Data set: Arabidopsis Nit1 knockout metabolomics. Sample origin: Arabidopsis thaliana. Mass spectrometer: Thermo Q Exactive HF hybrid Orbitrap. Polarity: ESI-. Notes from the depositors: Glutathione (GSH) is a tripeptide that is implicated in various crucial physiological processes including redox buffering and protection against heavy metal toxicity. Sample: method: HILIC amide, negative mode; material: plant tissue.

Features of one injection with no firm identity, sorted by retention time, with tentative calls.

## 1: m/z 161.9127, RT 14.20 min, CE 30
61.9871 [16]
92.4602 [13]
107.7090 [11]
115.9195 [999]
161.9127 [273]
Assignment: Likely inorganic or metal-containing ion. This scan alone may not settle the call. (p = 0.73)

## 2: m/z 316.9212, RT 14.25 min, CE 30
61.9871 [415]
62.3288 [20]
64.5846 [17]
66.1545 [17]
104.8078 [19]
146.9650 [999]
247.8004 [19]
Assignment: Reads as salt cluster ion (N4O12Na3-). This scan alone may not settle the call. (p = 0.90)

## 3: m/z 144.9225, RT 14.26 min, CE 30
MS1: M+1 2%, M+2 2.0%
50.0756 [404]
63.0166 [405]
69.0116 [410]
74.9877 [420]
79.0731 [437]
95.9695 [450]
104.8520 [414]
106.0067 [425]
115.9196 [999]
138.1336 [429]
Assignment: Likely inorganic or metal-containing ion. This scan alone may not settle the call. (p = 0.78)

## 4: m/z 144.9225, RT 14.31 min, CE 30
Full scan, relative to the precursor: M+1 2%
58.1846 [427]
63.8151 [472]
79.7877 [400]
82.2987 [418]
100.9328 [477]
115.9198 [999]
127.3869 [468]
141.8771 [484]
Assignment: Likely inorganic or metal-containing ion. This scan alone may not settle the call. (p = 0.75)

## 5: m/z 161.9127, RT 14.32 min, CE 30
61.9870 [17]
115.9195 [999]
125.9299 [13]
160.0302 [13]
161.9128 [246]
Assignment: Likely inorganic or metal-containing ion. (p = 0.65)

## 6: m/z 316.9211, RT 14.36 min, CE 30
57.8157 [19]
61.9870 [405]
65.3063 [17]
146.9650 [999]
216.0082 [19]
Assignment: Reads as salt cluster ion (N4O12Na3-). This scan alone may not settle the call. (p = 0.88)

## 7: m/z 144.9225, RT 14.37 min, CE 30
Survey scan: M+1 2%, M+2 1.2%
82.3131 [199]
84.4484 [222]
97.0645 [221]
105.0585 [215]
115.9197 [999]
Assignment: Likely inorganic or metal-containing ion. This scan alone may not settle the call. (p = 0.77)

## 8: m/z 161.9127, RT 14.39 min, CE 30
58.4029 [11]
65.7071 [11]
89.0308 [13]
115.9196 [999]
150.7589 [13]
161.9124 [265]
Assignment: Likely inorganic or metal-containing ion. This scan alone may not settle the call. (p = 0.76)

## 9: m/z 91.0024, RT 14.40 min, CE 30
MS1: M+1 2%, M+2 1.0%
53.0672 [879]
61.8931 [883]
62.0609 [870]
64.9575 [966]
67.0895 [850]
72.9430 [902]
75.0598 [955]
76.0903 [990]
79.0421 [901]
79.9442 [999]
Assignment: Likely inorganic or metal-containing ion. (p = 0.65)

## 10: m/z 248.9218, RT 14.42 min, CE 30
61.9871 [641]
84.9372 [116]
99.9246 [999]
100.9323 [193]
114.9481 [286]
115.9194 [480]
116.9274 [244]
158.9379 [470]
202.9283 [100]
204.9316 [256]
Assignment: Likely inorganic or metal-containing ion. (p = 0.80)

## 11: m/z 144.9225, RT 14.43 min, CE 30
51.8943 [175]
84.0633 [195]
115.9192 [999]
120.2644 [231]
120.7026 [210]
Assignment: Likely inorganic or metal-containing ion. This scan alone may not settle the call. (p = 0.74)

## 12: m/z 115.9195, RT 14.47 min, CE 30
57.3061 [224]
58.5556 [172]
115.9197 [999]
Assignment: Likely inorganic or metal-containing ion. This scan alone may not settle the call. (p = 0.74)

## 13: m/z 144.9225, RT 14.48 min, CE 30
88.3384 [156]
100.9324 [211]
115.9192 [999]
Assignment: Likely inorganic or metal-containing ion. (p = 0.80)

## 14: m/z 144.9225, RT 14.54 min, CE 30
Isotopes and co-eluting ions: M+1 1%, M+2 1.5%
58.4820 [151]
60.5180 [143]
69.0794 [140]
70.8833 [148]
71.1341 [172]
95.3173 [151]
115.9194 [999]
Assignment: Likely inorganic or metal-containing ion. This scan alone may not settle the call. (p = 0.77)

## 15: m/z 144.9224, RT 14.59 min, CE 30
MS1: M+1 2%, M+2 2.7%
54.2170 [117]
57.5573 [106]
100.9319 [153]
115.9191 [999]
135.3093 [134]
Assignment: Likely inorganic or metal-containing ion. (p = 0.80)

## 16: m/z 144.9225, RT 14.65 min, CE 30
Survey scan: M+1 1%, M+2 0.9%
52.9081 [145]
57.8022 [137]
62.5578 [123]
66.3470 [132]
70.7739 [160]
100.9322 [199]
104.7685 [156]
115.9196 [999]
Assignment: Likely inorganic or metal-containing ion. This scan alone may not settle the call. (p = 0.75)

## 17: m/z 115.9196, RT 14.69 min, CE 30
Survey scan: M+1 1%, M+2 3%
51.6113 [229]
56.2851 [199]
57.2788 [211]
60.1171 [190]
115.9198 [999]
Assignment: Likely inorganic or metal-containing ion. This scan alone may not settle the call. (p = 0.74)

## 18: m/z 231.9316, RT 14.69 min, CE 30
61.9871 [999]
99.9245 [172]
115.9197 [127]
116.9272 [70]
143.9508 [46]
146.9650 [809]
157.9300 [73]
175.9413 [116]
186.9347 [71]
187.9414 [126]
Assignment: Likely inorganic or metal-containing ion. (p = 0.80) The spectrum may be mixed.

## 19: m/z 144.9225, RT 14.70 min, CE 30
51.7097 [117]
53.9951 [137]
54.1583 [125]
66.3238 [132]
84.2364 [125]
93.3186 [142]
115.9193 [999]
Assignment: Likely inorganic or metal-containing ion. This scan alone may not settle the call. (p = 0.77)

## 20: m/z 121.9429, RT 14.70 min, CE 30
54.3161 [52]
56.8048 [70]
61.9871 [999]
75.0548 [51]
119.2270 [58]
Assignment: Likely inorganic or metal-containing ion. This scan alone may not settle the call. (p = 0.73)

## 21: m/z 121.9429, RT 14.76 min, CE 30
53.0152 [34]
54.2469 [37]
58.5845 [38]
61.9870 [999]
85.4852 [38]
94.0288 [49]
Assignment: Likely inorganic or metal-containing ion. (p = 0.80)

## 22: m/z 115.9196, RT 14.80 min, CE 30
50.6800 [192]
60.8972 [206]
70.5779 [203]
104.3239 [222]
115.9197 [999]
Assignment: Likely inorganic or metal-containing ion. This scan alone may not settle the call. (p = 0.74)

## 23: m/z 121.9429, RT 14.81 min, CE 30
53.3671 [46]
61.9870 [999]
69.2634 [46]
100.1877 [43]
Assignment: Likely inorganic or metal-containing ion. This scan alone may not settle the call. (p = 0.73)

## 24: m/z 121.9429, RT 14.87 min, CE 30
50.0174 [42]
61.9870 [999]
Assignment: Likely inorganic or metal-containing ion. This scan alone may not settle the call. (p = 0.73)

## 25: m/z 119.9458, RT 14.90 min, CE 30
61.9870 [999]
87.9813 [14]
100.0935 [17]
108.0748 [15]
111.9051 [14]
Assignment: Likely inorganic or metal-containing ion. (p = 0.65)

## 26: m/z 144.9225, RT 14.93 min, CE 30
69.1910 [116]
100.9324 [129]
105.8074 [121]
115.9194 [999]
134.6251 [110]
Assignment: Likely inorganic or metal-containing ion. (p = 0.80)

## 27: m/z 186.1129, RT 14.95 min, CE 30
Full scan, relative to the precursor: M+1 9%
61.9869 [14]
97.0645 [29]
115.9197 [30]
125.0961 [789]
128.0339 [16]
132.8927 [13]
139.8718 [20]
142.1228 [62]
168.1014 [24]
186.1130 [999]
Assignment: Tentatively 9-amino-9-oxononanoic acid, NC(=O)CCCCCCCC(=O)O (C9H17NO3, [M-H]-). Likely class: Fatty Acyls. (p = 0.50).
Ranked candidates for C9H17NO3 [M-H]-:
- 0.50 9-amino-9-oxononanoic acid, NC(=O)CCCCCCCC(=O)O
- 0.04 8-amino-2-methyl-8-oxooctanoic acid, CC(CCCCCC(N)=O)C(=O)O
- 0.46 not listed

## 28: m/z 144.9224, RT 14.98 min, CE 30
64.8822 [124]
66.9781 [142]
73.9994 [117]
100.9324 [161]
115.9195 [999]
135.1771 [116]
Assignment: Likely inorganic or metal-containing ion. (p = 0.65)

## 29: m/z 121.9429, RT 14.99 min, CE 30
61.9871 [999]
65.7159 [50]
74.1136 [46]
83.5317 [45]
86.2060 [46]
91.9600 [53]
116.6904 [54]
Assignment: Likely inorganic or metal-containing ion. This scan alone may not settle the call. (p = 0.64)
